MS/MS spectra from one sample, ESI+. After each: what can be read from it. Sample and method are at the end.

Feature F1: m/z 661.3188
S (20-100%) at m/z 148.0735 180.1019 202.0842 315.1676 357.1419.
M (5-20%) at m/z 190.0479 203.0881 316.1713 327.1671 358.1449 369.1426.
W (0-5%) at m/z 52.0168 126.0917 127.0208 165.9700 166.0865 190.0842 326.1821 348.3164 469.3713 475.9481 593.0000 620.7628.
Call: C34H46N4NaO8+; most likely C34H46N4O8 as [M+Na]+. No structure assigned. Likely class: Tetrapyrroles and derivatives. Confidence 0.70. Retention time: 234 s.
Fragment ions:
148.0735 C7H11NNaO+
166.0865 C9H12NO2+
180.1019 C10H14NO2+
190.0479 C8H9NNaO3+
202.0842 C10H13NNaO2+
315.1676 C16H24N2NaO3+
369.1426 C18H22N2NaO5+

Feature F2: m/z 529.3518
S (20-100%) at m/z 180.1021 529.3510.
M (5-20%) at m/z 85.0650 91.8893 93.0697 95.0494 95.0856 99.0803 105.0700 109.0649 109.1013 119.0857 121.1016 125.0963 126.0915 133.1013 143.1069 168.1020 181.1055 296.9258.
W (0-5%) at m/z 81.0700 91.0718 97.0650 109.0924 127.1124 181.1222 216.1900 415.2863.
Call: Fragments with one fitting formula: 143.1069 C8H15O2+, 133.1013 C10H13+, 126.0915 C7H12NO+, 125.0963 C8H13O+, 121.1016 C9H13+, 119.0857 C9H11+, 109.1013 C8H13+, 109.0649 C7H9O+, 105.0700 C8H9+, 99.0803 C6H11O+, 95.0856 C7H11+, 95.0494 C6H7O+, 93.0697 C7H9+, 85.0650 C5H9O+. Retention time: 233 s.

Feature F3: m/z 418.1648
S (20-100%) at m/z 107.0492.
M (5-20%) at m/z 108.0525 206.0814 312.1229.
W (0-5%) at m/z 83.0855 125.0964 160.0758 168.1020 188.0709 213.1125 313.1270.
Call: Ranked ion formulas (unconfirmed): C25H24NO5+ (score 0.75, explains 87%). Assuming C25H24NO5+: fragments: 312.1229 C18H18NO4+, 206.0814 C11H12NO3+, 107.0492 C7H7O+. Retention time: 234 s.

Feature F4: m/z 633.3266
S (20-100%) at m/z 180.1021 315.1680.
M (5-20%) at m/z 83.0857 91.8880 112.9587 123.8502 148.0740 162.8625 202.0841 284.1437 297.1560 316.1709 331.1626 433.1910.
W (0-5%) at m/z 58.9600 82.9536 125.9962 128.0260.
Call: C33H46N4NaO7+; most likely C33H46N4O7 as [M+Na]+. No structure assigned. Likely class: Tetrapyrroles and derivatives. This ion alone may not settle the call. Confidence 0.79. Retention time: 237 s.
Fragment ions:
83.0857 C6H11+
148.0740 C7H11NNaO+
180.1021 C10H14NO2+
202.0841 C10H13NNaO2+
284.1437 C21H18N+
297.1560 C13H21N4O4+
315.1680 C16H24N2NaO3+

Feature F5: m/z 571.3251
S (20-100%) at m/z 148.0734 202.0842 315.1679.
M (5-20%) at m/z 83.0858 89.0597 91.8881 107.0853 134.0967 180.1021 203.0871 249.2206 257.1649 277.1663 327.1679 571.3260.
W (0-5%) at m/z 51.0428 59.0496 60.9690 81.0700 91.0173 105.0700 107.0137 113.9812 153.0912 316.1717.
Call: Fragments with one fitting formula: 134.0967 C9H12N+, 107.0853 C8H11+, 89.0597 C4H9O2+, 83.0858 C6H11+. Retention time: 262 s.

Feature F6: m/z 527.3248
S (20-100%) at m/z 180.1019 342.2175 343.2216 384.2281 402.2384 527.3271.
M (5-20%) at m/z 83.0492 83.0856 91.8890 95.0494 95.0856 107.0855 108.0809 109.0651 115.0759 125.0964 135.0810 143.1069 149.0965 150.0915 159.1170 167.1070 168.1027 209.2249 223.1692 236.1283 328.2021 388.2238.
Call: Fragments with one fitting formula: 167.1070 C10H15O2+, 159.1170 C12H15+, 150.0915 C9H12NO+, 149.0965 C10H13O+, 143.1069 C8H15O2+, 135.0810 C9H11O+, 125.0964 C8H13O+, 115.0759 C6H11O2+, 109.0651 C7H9O+, 108.0809 C7H10N+, 107.0855 C8H11+, 95.0856 C7H11+, 95.0494 C6H7O+, 83.0856 C6H11+, 83.0492 C5H7O+. Retention time: 245 s.

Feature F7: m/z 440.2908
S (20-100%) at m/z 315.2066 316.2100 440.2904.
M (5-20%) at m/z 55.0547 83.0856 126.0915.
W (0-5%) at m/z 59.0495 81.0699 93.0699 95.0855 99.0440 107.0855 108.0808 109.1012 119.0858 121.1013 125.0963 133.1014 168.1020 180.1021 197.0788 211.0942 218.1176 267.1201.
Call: Fragments with one fitting formula: 126.0915 C7H12NO+, 83.0856 C6H11+, 55.0547 C4H7+. Ranked ion formulas (unconfirmed): C26H38N3O3+ (score 0.31, explains 79%). Retention time: 230 s.

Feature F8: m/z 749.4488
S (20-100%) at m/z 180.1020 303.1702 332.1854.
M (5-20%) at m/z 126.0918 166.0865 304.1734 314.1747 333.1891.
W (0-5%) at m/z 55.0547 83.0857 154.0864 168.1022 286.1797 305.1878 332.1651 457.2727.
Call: Fragments with one fitting formula: 166.0865 C9H12NO2+, 126.0918 C7H12NO+. Retention time: 253 s.

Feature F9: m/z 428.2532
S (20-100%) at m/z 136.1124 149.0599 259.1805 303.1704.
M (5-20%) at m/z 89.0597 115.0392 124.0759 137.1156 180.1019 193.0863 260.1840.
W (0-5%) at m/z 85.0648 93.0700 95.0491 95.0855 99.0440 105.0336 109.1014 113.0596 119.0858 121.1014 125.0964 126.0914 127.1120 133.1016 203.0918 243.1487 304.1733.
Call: Fragments with one fitting formula: 136.1124 C9H14N+, 124.0759 C7H10NO+, 115.0392 C5H7O3+, 89.0597 C4H9O2+. Retention time: 241 s.

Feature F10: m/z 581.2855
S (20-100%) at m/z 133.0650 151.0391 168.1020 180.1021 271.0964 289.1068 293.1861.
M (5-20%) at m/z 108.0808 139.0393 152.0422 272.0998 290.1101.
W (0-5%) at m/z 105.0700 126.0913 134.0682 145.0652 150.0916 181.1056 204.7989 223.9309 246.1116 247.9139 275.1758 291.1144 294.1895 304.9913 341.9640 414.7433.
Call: Fragments with one fitting formula: 139.0393 C7H7O3+, 108.0808 C7H10N+. Ranked ion formulas (unconfirmed): C32H41N2O8+ (score 0.42, explains 90%). Retention time: 239 s.

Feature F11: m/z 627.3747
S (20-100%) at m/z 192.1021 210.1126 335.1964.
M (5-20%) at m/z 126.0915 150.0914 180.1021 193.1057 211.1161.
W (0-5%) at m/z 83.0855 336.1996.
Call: Fragments with one fitting formula: 150.0914 C9H12NO+, 126.0915 C7H12NO+. Ranked ion formulas (unconfirmed): C34H51N4O7+ (score 0.14, explains 100%). Retention time: 250 s.

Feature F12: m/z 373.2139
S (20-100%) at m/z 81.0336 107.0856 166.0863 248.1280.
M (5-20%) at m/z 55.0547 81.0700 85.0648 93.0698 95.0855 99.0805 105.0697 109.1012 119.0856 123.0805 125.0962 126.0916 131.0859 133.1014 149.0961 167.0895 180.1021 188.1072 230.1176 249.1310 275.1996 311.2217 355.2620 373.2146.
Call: Best ion formula, uncertain: C21H29N2O4+. Confidence 0.51. Retention time: 243 s.
Fragment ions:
55.0547 C4H7+
81.0336 C5H5O+
81.0700 C6H9+
85.0648 C5H9O+
93.0698 C7H9+
95.0855 C7H11+
99.0805 C6H11O+
105.0697 C8H9+
107.0856 C8H11+
109.1012 C8H13+
119.0856 C9H11+
123.0805 C8H11O+
125.0962 C8H13O+
126.0916 C7H12NO+
131.0859 C10H11+
133.1014 C10H13+
149.0961 C10H13O+
166.0863 C9H12NO2+
180.1021 C10H14NO2+ (loss of C11H15NO2)
188.1072 C12H14NO+ (loss of C9H15NO3)
230.1176 C14H16NO2+ (loss of C7H13NO2)
248.1280 C14H18NO3+ (loss of C7H11NO)
373.2146 C21H29N2O4+ (precursor)

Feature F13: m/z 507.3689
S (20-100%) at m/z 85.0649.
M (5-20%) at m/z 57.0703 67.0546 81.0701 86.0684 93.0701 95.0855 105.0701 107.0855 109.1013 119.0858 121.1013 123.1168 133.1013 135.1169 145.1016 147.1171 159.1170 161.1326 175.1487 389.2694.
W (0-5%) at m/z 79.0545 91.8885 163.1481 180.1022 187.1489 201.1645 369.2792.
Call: C30H51O6+; most likely C30H50O6 as [M+H]+. No structure assigned. Confidence 0.76. Retention time: 236 s.
Fragment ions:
57.0703 C4H9+
67.0546 C5H7+
81.0701 C6H9+
85.0649 C5H9O+
93.0701 C7H9+
95.0855 C7H11+
105.0701 C8H9+
107.0855 C8H11+
109.1013 C8H13+
119.0858 C9H11+
121.1013 C9H13+
123.1168 C9H15+
133.1013 C10H13+
135.1169 C10H15+
145.1016 C11H13+
147.1171 C11H15+
159.1170 C12H15+
161.1326 C12H17+
175.1487 C13H19+
187.1489 C14H19+
389.2694 C24H37O4+ (loss of C6H14O2)

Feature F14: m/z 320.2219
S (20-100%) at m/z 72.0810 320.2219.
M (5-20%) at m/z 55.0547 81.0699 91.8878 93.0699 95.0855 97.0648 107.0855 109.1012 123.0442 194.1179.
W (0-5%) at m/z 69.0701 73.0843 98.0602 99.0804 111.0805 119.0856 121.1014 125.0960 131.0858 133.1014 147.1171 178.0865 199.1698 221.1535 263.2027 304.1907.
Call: C19H30NO3+; most likely C19H29NO3 as [M+H]+. No structure assigned. Confidence 0.84. Retention time: 265 s.
Fragment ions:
55.0547 C4H7+
69.0701 C5H9+
72.0810 C4H10N+
81.0699 C6H9+
93.0699 C7H9+
95.0855 C7H11+
97.0648 C6H9O+
98.0602 C5H8NO+
99.0804 C6H11O+
107.0855 C8H11+
109.1012 C8H13+
111.0805 C7H11O+
119.0856 C9H11+
121.1014 C9H13+ (loss of C10H17NO3)
123.0442 C7H7O2+ (loss of C12H23NO)
125.0960 C8H13O+ (loss of C11H17NO2)
131.0858 C10H11+ (loss of C9H19NO3)
133.1014 C10H13+ (loss of C9H17NO3)
147.1171 C11H15+ (loss of C8H15NO3)
178.0865 C10H12NO2+ (loss of C9H18O)
194.1179 C11H16NO2+ (loss of C8H14O)
199.1698 C12H23O2+ (loss of C7H7NO)
221.1535 C14H21O2+ (loss of C5H9NO)
304.1907 C18H26NO3+ (loss of CH4)
320.2219 C19H30NO3+ (precursor)
Chance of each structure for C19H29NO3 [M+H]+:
9-(3,4-dihydroxyphenyl)-1-pyrrolidin-1-ylnonan-1-one, O=C(CCCCCCCCc1ccc(O)c(O)c1)N1CCCC1 (0.44)
something else (0.56)

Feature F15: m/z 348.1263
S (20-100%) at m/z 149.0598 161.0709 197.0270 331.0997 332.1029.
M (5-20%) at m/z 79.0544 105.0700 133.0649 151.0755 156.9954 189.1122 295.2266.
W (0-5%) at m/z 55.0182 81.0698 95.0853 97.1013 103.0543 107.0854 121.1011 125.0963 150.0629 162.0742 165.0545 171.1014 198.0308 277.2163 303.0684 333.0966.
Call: Likely 4,4'-Sulfonylbis[2-(prop-2-en-1-yl)phenol], C=CCc1cc(S(=O)(=O)c2ccc(O)c(CC=C)c2)ccc1O or a close isomer (C18H18O4S, [M+NH4]+). Confidence 0.76. Retention time: 266 s.
Fragment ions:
79.0544 C6H7+
105.0700 C8H9+
125.0963 C8H13O+
133.0649 C9H9O+
149.0598 C9H9O2+ (loss of C9H13NO2S)
151.0755 C9H11O2+ (loss of C9H11NO2S)
156.9954 C6H5O3S+ (loss of C12H17NO)
165.0545 C9H9O3+ (loss of C9H13NOS)
189.1122 C9H17O4+ (loss of C9H5NS)
197.0270 C9H9O3S+ (loss of C9H13NO)
331.0997 C18H19O4S+ (loss of NH3)
Chance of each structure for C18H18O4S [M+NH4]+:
4,4'-Sulfonylbis[2-(prop-2-en-1-yl)phenol], C=CCc1cc(S(=O)(=O)c2ccc(O)c(CC=C)c2)ccc1O (0.44)
1-prop-2-enoxy-4-(4-prop-2-enoxyphenyl)sulfonylbenzene, C=CCOc1ccc(S(=O)(=O)c2ccc(OCC=C)cc2)cc1 (0.12)
something else (0.44)

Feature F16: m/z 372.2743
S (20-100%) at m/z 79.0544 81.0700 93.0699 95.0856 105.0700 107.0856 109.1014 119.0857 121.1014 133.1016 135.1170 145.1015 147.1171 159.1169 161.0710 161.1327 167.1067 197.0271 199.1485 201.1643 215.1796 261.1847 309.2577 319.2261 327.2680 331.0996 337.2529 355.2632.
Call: C20H38NO5+; most likely C20H34O5 as [M+NH4]+. No structure assigned. Confidence 0.73. Retention time: 265 s.
Fragment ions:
79.0544 C6H7+
81.0700 C6H9+
93.0699 C7H9+
95.0856 C7H11+
105.0700 C8H9+
107.0856 C8H11+
109.1014 C8H13+
119.0857 C9H11+
121.1014 C9H13+
133.1016 C10H13+
135.1170 C10H15+
145.1015 C11H13+
147.1171 C11H15+
159.1169 C12H15+
161.1327 C12H17+
167.1067 C10H15O2+
199.1485 C15H19+ (loss of C5H19NO5)
201.1643 C15H21+ (loss of C5H17NO5)
261.1847 C17H25O2+ (loss of C3H13NO3)
319.2261 C20H31O3+ (loss of 2 H2O + NH3)

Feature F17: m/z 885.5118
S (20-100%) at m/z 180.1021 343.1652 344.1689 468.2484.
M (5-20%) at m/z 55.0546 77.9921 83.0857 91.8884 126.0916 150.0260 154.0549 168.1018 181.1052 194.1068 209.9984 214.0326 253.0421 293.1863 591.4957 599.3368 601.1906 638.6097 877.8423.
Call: Fragments with one fitting formula: 126.0916 C7H12NO+, 83.0857 C6H11+, 55.0546 C4H7+. Retention time: 230 s.

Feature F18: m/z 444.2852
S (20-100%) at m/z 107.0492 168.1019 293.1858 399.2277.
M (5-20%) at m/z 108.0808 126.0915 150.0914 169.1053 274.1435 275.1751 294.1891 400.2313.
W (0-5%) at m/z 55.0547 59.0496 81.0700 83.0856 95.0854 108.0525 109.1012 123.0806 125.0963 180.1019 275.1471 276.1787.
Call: Best ion formula, uncertain: C25H38N3O4+. Confidence 0.51. Retention time: 229 s.
Fragment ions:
83.0856 C6H11+
107.0492 C7H7O+
108.0808 C7H10N+
126.0915 C7H12NO+
150.0914 C9H12NO+
168.1019 C9H14NO2+
180.1019 C10H14NO2+
274.1435 C16H20NO3+ (loss of C9H18N2O)
275.1751 C16H23N2O2+ (loss of C9H15NO2)
293.1858 C16H25N2O3+ (loss of C9H13NO)
399.2277 C23H31N2O4+ (loss of C2H7N)

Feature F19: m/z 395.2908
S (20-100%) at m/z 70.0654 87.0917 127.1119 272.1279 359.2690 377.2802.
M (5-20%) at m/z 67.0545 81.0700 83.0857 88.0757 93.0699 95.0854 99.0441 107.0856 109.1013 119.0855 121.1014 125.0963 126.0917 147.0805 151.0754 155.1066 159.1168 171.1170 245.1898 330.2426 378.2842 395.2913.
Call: C22H39N2O4+; most likely C22H38N2O4 as [M+H]+. No structure assigned. This scan alone may not settle the call. Confidence 0.78. Retention time: 231 s.
Fragment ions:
67.0545 C5H7+
70.0654 C4H8N+
81.0700 C6H9+
83.0857 C6H11+
87.0917 C4H11N2+
88.0757 C4H10NO+
93.0699 C7H9+
95.0854 C7H11+
99.0441 C5H7O2+
107.0856 C8H11+
109.1013 C8H13+
119.0855 C9H11+
121.1014 C9H13+
125.0963 C8H13O+
126.0917 C7H12NO+
127.1119 C8H15O+
147.0805 C10H11O+
151.0754 C9H11O2+
155.1066 C9H15O2+
159.1168 C12H15+
171.1170 C13H15+
245.1898 C17H25O+ (loss of C5H14N2O3)
330.2426 C21H32NO2+ (loss of CH7NO2)
359.2690 C22H35N2O2+ (loss of 2 H2O)
377.2802 C22H37N2O3+ (loss of H2O)
395.2913 C22H39N2O4+ (precursor)
